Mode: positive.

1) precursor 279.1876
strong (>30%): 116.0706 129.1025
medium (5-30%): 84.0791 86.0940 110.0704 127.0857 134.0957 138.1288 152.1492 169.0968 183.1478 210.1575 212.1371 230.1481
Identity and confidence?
No formula scored well. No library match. RT 153 s.

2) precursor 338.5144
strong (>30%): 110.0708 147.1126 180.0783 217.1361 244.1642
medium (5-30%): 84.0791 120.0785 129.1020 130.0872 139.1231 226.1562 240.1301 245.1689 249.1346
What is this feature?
By mass alone: 129.1020 C6H13N2O+, 110.0708 C5H8N3+. Commonly read as 110.0708 (histidine immonium), though other structures fit. No formula scored well. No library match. RT 150 s.

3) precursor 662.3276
strong (>30%): 244.0899 244.1295 258.1124 [C15H16NO3+] 259.0904 278.1263 [C14H18N2O4+•] 306.1203 391.1448 391.2037 [C13H27N8O6+] 419.2072 660.3226
medium (5-30%): 171.1136 [C8H15N2O2+] 249.0934 [C6H13N6O5+] 374.1210 [C15H16N7O5+] 385.2027
Annotation?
Ion formula probably C29H44N9O9+. A better scan would help confirm this. RT 145 s.
Possible structures for C29H43N9O9 [M+H]+ (probability): CC(C)CC(NC(=O)CNC(=O)C(Cc1cnc[nH]1)NC(=O)C1CCC(=O)N1)C(=O)N1CCCC1C(=O)NC(CCC(N)=O)C(=O)O (in silico) (7%); CCC(C)C(NC(=O)CNC(=O)C(Cc1cnc[nH]1)NC(=O)C1CCC(=O)N1)C(=O)N1CCCC1C(=O)NC(CCC(N)=O)C(=O)O (in silico) (6%); none of these (87%)

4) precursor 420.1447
strong (>30%): 146.0268 [C5H8NO2S+]
medium (5-30%): 100.0212 [C4H6NS+] 105.0012 [C3H5O2S+] 147.0309 245.0966
What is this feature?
C16H26N3O8S+; most likely C16H25N3O8S as [M+H]+. No structure assigned. RT 149 s.

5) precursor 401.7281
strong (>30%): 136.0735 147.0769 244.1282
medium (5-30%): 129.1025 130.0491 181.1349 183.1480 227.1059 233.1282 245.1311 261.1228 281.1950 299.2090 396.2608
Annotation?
By mass alone: 147.0769 C5H11N2O3+, 129.1025 C6H13N2O+. No formula scored well. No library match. RT 150 s.

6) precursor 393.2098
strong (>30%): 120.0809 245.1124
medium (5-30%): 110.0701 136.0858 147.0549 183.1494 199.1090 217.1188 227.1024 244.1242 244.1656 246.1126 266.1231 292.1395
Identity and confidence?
By mass alone: 147.0549 C8H7N2O+, 120.0809 C8H10N+. Commonly read as 120.0809 (phenylalanine immonium), though other structures fit. No formula scored well. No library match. RT 149 s.

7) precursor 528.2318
strong (>30%): 203.1019 [C8H15N2O4+]
medium (5-30%): 102.0547 [C4H8NO2+] 110.0725 147.0738 155.0836 156.0779 171.0772 [C7H11N2O3+] 173.1291 [C8H17N2O2+] 183.0727 199.0752 [C13H11O2+] 215.1435 [C15H19O+] 336.1097 363.1671 [C17H23N4O5+] 459.1945
Which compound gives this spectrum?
Ion formula probably C22H34N5O10+. A better scan would help confirm this. RT 146 s.

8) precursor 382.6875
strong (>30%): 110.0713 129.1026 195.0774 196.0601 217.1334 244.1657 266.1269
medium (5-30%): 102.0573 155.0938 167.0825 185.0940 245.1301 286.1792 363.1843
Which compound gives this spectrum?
By mass alone: 129.1026 C6H13N2O+, 110.0713 C5H8N3+. Commonly read as 110.0713 (histidine immonium), though other structures fit. No formula scored well. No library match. RT 152 s.

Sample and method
MS platform: maXis
Time: 6 h
Setting: bioreactor
Treatment: Cholic acid
Dataset: Bile Acid Bioreactor Samples
Tags: Bile Acids
